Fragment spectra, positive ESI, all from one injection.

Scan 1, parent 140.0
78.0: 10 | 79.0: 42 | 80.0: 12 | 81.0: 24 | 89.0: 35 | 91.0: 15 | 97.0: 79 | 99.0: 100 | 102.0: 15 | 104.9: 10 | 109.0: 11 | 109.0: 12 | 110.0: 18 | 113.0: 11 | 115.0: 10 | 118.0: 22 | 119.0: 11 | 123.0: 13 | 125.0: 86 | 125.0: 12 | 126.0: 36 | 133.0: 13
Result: Tentative composition C2H7NO4P+. This scan alone may not settle the call. RT = 34 s

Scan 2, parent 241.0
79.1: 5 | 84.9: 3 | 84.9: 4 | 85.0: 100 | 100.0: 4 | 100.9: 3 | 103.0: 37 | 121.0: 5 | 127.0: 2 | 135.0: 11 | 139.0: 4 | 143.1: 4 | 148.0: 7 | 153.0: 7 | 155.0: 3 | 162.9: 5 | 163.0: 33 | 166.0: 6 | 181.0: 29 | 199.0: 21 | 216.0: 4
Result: Reads as inorganic or metal-containing ion. RT = 39 s

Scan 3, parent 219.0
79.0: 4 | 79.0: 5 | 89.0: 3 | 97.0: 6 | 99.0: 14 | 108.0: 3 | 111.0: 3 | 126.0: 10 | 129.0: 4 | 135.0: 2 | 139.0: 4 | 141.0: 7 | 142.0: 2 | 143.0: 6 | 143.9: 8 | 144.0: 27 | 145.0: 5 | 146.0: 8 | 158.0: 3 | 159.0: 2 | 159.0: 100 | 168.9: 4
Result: Reads as inorganic or metal-containing ion. This scan alone may not settle the call. RT = 41 s

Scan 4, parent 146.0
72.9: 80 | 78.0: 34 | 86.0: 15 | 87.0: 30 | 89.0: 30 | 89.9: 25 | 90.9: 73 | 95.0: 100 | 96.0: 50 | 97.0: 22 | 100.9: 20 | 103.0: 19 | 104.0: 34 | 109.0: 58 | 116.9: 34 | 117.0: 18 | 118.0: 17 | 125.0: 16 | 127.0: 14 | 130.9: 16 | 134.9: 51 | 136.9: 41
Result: Reads as inorganic or metal-containing ion. RT = 47 s

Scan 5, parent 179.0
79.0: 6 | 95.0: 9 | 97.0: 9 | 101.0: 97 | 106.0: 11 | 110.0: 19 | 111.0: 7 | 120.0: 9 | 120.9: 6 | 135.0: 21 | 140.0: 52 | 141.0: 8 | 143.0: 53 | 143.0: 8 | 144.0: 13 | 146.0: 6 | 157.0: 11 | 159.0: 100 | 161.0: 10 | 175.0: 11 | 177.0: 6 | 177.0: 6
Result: Reads as inorganic or metal-containing ion. This scan alone may not settle the call. RT = 53 s

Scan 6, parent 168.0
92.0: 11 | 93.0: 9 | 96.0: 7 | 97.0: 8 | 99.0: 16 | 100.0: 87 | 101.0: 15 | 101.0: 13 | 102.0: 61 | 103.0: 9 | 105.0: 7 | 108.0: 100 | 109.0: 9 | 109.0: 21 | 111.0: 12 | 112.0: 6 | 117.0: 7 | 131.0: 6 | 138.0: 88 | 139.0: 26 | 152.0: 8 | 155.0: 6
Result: Likely magnesium adduct ion: MgC5H8N2OS+. RT = 78 s

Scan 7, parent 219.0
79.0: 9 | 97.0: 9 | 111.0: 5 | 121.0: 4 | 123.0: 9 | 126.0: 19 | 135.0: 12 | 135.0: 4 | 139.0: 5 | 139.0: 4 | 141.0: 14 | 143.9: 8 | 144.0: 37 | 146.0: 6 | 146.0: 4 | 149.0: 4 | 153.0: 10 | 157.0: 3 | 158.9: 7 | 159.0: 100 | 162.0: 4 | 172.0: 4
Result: Reads as inorganic or metal-containing ion. This scan alone may not settle the call. RT = 86 s

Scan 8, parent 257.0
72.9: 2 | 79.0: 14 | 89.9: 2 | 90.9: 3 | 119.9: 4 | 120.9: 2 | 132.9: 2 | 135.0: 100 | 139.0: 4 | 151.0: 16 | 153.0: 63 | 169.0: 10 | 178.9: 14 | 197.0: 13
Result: Reads as inorganic or metal-containing ion. RT = 91 s

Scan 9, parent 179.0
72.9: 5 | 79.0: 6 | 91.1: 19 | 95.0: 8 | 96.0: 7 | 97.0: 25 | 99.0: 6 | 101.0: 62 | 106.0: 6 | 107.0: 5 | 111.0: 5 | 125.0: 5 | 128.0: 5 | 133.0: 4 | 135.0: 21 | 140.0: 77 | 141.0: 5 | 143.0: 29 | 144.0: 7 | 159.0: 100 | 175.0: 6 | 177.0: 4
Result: Tentative composition C4H12NaO2S2+. This scan alone may not settle the call. RT = 98 s

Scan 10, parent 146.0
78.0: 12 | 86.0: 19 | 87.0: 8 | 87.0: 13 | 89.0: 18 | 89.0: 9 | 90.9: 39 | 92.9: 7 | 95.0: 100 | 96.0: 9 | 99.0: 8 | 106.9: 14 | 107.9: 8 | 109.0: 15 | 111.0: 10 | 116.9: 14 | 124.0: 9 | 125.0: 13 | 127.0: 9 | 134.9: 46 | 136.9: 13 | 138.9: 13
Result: Reads as inorganic or metal-containing ion. This scan alone may not settle the call. RT = 109 s

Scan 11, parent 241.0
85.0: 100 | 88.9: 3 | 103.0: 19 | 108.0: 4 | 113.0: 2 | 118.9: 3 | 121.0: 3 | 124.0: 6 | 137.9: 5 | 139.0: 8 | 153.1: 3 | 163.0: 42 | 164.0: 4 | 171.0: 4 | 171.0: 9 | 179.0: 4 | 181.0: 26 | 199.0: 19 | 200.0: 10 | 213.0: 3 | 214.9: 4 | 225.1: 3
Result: Reads as inorganic or metal-containing ion. RT = 117 s

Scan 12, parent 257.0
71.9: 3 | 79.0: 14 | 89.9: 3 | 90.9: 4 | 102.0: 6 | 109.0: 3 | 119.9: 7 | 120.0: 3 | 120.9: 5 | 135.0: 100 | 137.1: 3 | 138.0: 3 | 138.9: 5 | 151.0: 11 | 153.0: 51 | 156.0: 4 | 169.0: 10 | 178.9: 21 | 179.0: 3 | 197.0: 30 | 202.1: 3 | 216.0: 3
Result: Reads as inorganic or metal-containing ion. RT = 120 s

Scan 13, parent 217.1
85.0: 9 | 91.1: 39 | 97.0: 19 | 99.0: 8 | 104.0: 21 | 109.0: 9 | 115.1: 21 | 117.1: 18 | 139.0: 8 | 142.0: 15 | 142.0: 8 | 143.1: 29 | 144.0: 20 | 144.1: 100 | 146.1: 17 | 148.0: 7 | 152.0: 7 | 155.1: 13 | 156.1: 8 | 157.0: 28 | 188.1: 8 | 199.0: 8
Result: Tentative composition C12H13N2O2+. RT = 122 s

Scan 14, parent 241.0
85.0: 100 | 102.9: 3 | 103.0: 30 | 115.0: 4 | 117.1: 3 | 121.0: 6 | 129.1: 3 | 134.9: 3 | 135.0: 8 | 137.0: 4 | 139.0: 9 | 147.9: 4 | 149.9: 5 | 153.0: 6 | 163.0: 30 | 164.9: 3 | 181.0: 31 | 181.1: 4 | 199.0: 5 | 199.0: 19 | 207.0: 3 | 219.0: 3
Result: Reads as inorganic or metal-containing ion. RT = 137 s

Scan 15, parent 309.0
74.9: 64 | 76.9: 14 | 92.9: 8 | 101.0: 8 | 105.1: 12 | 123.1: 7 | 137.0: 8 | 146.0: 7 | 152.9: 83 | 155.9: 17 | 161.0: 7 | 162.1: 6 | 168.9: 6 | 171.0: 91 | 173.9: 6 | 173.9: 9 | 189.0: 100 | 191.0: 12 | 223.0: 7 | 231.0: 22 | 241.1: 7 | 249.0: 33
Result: Reads as inorganic or metal-containing ion. RT = 146 s

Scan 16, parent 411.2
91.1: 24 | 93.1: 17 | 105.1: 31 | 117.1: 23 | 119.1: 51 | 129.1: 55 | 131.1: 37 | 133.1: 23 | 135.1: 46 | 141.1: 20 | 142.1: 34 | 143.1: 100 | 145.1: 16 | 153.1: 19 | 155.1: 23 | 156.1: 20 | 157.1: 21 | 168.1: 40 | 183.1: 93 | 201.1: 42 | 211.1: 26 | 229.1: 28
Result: [M+H]+ of C21H30O8; probably C=CC1(C)CC(OC(=O)C(=C)C(O)CO)C(C(=C)C(=O)OC)C(O)C1C(=C)CO or a near isomer. Likely class: Prenol lipids. RT = 147 s.
Possible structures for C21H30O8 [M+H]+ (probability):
- C=CC1(C)CC(OC(=O)C(=C)C(O)CO)C(C(=C)C(=O)OC)C(O)C1C(=C)CO 0.21
- C=C(C(=O)OC1CC(C)(OC)C2CCC(CO)=CC2C1C(=C)C(=O)O)C(O)CO 0.05
- none of these 0.74

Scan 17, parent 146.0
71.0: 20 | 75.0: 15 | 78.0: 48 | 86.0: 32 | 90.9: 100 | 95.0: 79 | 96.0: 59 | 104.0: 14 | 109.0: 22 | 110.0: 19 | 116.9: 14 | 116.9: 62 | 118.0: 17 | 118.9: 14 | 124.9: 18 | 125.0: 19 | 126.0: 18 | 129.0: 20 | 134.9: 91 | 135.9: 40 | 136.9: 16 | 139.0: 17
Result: Reads as inorganic or metal-containing ion. This scan alone may not settle the call. RT = 155 s

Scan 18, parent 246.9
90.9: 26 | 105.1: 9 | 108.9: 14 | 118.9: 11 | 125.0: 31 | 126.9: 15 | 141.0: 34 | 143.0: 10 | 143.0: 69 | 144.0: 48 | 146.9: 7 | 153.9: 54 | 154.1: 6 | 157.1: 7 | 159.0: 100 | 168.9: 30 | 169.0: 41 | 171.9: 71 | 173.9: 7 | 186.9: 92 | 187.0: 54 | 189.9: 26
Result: Reads as inorganic or metal-containing ion. This scan alone may not settle the call. RT = 157 s

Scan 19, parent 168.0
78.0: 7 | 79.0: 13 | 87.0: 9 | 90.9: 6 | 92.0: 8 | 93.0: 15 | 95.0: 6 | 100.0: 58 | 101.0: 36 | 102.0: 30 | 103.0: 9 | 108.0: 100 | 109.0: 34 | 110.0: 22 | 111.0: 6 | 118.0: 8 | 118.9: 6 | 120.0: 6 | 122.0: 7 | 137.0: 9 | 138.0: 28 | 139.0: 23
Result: Likely magnesium adduct ion: MgC5H8N2OS+. RT = 161 s

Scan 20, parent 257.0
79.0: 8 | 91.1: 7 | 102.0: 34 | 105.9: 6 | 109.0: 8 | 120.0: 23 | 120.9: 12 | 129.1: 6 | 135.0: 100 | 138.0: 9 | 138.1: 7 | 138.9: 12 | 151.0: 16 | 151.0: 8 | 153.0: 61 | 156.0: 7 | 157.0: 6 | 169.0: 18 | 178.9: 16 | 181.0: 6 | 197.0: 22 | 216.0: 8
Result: Reads as inorganic or metal-containing ion. This scan alone may not settle the call. RT = 161 s

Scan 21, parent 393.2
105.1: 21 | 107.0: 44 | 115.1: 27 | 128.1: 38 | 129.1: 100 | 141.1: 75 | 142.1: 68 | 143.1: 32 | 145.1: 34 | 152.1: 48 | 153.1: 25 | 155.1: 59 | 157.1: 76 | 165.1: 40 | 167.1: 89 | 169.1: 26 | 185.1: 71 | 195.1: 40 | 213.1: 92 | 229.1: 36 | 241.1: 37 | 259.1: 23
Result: Likely C=C1C(=O)OC2C=C(CO)CCC=C(C=O)C(OC)C(OC(=O)C(C)CC)C12 (C21H28O7, [M+H]+). Likely class: Prenol lipids. RT = 178 s.
Possible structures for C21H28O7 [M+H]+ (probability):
- C=C1C(=O)OC2C=C(CO)CCC=C(C=O)C(OC)C(OC(=O)C(C)CC)C12 0.82
- none of these 0.18

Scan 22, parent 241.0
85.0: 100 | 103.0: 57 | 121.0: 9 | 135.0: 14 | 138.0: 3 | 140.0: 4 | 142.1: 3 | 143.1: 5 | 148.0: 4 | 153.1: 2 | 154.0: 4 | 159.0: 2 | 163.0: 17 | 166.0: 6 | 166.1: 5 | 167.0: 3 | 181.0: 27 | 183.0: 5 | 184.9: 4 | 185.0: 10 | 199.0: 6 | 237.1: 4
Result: Reads as inorganic or metal-containing ion. RT = 190 s

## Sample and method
MS platform: Maxis II HD Bruker q-TOF
Study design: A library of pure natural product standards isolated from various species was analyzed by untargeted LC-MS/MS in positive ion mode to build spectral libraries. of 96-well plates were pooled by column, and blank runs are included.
Run type: standard
Data set: NIH NPAC ACONN Natural Products 2179 Standards analyzed by untargeted LC-MS/MS in positive ion mode part 2
Tags: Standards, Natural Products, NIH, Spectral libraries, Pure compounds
